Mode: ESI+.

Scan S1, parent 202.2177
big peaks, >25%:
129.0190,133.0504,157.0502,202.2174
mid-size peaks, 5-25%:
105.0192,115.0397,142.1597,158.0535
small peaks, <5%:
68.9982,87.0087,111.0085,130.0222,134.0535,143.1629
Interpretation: Best ion formula, uncertain: C12H28NO+. This scan alone may not settle the call. Much of the strong signal is not assigned to this ion. Observed at 8.4 min.

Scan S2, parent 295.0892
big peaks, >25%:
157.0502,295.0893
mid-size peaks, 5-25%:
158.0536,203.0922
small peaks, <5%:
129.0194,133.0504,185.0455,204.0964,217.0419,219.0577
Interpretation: Best ion formula, uncertain: C18H16O2P+. This scan alone may not settle the call. Observed at 8.4 min.

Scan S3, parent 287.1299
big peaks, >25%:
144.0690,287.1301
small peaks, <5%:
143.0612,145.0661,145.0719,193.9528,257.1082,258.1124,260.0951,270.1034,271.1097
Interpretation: Best ion formula, uncertain: C18H15N4+. Observed at 8.4 min.
Annotated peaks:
- m/z 143.0612 C9H7N2+
- m/z 144.0690 C9H8N2+•
- m/z 270.1034 C18H12N3+ (loss of NH3)
- m/z 287.1301 precursor

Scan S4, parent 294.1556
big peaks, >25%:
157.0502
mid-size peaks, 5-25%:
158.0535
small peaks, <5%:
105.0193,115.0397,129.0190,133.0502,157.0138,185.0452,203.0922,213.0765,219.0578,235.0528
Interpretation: Likely Triethyl citrate, CCOC(=O)CC(O)(CC(=O)OCC)C(=O)OCC (C12H20O7, [M+NH4]+). Likely class: Carboxylic acids and derivatives. Observed at 8.5 min.
Annotated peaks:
- m/z 203.0922 C9H15O5+ (loss of C3H9NO2)
Ranked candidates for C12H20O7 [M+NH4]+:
- Triethyl citrate, CCOC(=O)CC(O)(CC(=O)OCC)C(=O)OCC 0.88
- something else 0.12

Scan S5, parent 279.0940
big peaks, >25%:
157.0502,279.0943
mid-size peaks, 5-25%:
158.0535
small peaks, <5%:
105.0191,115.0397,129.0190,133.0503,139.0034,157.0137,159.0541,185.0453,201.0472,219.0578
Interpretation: Best ion formula, uncertain: C18H16OP+. Observed at 8.6 min.

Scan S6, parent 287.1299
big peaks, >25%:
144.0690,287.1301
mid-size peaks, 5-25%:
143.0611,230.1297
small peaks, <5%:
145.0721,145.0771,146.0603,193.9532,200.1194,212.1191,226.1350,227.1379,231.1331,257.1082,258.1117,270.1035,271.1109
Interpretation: Best ion formula, uncertain: C18H15N4+. Observed at 8.8 min.
Annotated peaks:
- m/z 143.0611 C9H7N2+
- m/z 144.0690 C9H8N2+•
- m/z 270.1035 C18H12N3+ (loss of NH3)
- m/z 287.1301 precursor

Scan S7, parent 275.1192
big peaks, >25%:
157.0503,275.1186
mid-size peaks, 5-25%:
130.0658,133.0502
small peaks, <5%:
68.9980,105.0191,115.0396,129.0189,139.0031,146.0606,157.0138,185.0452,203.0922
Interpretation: By mass alone: 130.0658 C9H8N+. Observed at 8.8 min.

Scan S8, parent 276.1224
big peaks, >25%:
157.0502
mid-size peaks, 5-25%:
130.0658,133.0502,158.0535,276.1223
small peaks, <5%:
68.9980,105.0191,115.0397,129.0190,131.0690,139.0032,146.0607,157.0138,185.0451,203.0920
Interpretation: Best ion formula, uncertain: C13H19NNaO4+. Observed at 8.8 min.
Annotated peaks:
- m/z 130.0658 C9H8N+
- m/z 276.1223 precursor

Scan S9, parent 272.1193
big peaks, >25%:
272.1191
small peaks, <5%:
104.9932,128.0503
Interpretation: Ion formula C18H14N3+; adduct and structure open. This scan alone may not settle the call. Observed at 8.9 min.

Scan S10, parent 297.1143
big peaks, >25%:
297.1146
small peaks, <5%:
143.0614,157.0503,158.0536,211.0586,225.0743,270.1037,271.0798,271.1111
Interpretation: Mass differences fit HCN to 270.1037. Observed at 8.9 min.

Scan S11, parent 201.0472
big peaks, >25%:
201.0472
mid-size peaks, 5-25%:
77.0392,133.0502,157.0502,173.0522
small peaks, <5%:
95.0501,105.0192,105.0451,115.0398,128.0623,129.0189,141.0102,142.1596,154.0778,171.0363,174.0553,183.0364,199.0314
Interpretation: Best ion formula, uncertain: C12H10OP+. This scan alone may not settle the call. Observed at 9.0 min.

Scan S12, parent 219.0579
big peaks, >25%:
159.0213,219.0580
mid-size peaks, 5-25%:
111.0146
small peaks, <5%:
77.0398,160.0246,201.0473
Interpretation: Best ion formula, uncertain: C12H12O2P+. Observed at 9.0 min.

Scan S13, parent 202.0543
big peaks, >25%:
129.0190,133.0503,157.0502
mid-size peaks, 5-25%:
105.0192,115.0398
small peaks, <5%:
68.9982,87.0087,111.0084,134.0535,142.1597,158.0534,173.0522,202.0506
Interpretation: By mass alone: 115.0398 C5H7O3+. Observed at 9.1 min.

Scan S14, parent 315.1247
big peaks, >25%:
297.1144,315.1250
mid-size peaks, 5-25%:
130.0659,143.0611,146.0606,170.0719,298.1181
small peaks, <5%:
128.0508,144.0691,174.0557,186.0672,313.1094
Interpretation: C19H15N4O+; most likely C19H14N4O as [M+H]+. No structure assigned. Observed at 9.2 min.
Annotated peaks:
- m/z 130.0659 C9H8N+
- m/z 143.0611 C9H7N2+
- m/z 146.0606 C9H8NO+
- m/z 170.0719 C10H8N3+
- m/z 186.0672 C10H8N3O+
- m/z 297.1144 C19H13N4+ (loss of H2O)
- m/z 315.1250 precursor
Ranked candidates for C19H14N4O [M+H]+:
- O=C(NNc1ccc2ccccc2n1)c1ccc2ccccc2n1 (in silico) 0.16
- something else 0.84

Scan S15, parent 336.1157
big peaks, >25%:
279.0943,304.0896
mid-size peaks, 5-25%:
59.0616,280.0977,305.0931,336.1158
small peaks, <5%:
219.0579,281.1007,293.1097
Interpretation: Candidate ion formulas, none certain: C19H15FN3O2+ 0.64. The first would be C19H14FN3O2 as [M+H]+. If C19H15FN3O2+: peaks explained: 304.0896 C18H11FN3O+, 279.0943 C17H12FN2O+, 59.0616 C2H7N2+. Mass differences fit CH4O to 304.0896. Observed at 9.2 min.

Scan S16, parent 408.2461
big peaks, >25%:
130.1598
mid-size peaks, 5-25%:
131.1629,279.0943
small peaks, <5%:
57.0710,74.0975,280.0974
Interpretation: Candidate ion formulas, none certain: C25H31FN3O+ 0.31. By mass alone: 130.1598 C8H20N+. Observed at 9.3 min.

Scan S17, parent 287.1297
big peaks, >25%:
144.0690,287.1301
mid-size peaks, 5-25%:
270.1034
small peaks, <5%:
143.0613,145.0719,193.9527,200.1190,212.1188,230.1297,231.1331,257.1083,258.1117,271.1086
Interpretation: Best ion formula, uncertain: C18H15N4+. Observed at 9.4 min.
Annotated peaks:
- m/z 143.0613 C9H7N2+
- m/z 144.0690 C9H8N2+•
- m/z 270.1034 C18H12N3+ (loss of NH3)
- m/z 287.1301 precursor

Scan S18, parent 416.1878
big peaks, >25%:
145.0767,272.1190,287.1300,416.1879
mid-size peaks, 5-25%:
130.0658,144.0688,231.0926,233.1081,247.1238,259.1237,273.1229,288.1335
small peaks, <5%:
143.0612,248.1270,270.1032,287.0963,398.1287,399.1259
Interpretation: By mass alone: 145.0767 C9H9N2+, 130.0658 C9H8N+. Possible markers: 130.0658 (indole methylene). Observed at 9.4 min.

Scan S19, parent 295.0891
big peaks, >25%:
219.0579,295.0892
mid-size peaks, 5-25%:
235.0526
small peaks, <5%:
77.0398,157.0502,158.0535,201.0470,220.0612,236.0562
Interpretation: Likely O=P(Oc1ccccc1)(c1ccccc1)c1ccccc1 (C18H15O2P, [M+H]+). Likely class: Benzene and substituted derivatives. Observed at 9.5 min.
Annotated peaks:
- m/z 219.0579 C12H12O2P+ (loss of C6H4)
- m/z 295.0892 precursor
Ranked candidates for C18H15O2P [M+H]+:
- O=P(Oc1ccccc1)(c1ccccc1)c1ccccc1 0.74
- something else 0.26

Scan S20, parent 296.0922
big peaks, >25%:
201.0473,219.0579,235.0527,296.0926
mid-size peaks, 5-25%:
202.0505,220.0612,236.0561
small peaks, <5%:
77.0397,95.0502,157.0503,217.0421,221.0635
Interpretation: [M+H]+ of C18H15O2P; best candidate, uncertain: O=P(Oc1ccccc1)(c1ccccc1)c1ccccc1. What was isolated is the M+1 isotope of that ion. Observed at 9.6 min.

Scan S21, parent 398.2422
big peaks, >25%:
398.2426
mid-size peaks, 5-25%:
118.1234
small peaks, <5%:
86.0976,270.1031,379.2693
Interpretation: [M+Na]+ of C21H33N3O3; best candidate, uncertain: CC(C)(C)C(=O)Nc1cc(NC(=O)C(C)(C)C)cc(NC(=O)C(C)(C)C)c1. Another ion of the same compound would help confirm this. Observed at 9.6 min.
Annotated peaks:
- m/z 86.0976 C5H12N+
- m/z 118.1234 C6H16NO+
- m/z 398.2426 precursor

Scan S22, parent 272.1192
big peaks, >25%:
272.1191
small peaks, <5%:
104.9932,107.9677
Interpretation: Ion formula C18H14N3+; adduct and structure open. This scan alone may not settle the call. Observed at 9.6 min.

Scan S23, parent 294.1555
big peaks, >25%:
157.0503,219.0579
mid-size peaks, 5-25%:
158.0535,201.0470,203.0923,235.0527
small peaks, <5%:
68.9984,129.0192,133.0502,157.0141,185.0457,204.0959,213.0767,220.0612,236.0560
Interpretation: Likely Triethyl citrate, CCOC(=O)CC(O)(CC(=O)OCC)C(=O)OCC (C12H20O7, [M+NH4]+). Observed at 9.6 min.
Annotated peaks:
- m/z 203.0923 C9H15O5+ (loss of C3H9NO2)
Ranked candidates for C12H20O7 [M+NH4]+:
- Triethyl citrate, CCOC(=O)CC(O)(CC(=O)OCC)C(=O)OCC 0.85
- something else 0.15

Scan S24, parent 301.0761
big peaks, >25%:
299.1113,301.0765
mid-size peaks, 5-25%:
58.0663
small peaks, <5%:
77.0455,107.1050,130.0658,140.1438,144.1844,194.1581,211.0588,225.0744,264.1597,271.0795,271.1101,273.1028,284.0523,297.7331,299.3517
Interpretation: Best ion formula, uncertain: C18H15NaOP+. Another ion of the same compound would help confirm this. Observed at 9.7 min.

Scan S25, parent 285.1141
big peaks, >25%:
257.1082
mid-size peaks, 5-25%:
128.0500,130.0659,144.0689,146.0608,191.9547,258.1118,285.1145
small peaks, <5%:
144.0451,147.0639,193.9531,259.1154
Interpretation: Best ion formula, uncertain: C18H13N4+. Observed at 9.7 min.

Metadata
Source: Homo sapiens
Acquired on: Q Exactive
Study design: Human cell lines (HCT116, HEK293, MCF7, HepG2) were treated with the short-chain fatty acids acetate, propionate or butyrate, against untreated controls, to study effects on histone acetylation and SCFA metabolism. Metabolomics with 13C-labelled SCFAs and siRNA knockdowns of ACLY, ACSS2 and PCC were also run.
Material: cultured cells
Title: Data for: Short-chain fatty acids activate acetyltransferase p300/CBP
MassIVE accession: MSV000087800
